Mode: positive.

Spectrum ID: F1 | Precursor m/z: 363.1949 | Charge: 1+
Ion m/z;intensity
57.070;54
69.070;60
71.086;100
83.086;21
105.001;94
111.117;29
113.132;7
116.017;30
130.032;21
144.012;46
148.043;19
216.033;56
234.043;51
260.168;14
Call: Low-mass fragments fit 71.086 C5H11+, 69.070 C5H9+, 57.070 C4H9+. Tentative formulas, best first: C16H31N2O5S+ (90% of fragment height). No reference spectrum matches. RT = 4.3 min

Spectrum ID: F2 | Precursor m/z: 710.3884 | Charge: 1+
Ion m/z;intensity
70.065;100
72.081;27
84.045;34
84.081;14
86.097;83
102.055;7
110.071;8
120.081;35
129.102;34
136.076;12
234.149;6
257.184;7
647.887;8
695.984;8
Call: Low-mass fragments fit 120.081 C8H10N+, 86.097 C5H12N+, 70.065 C4H8N+. No formula scored well. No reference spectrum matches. RT = 4.3 min

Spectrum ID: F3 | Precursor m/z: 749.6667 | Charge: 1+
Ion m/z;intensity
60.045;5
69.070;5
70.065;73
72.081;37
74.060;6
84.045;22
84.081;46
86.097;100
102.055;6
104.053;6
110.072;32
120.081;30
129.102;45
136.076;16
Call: Low-mass fragments fit 86.097 C5H12N+, 84.081 C5H10N+, 70.065 C4H8N+. No formula scored well. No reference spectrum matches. RT = 4.1 min
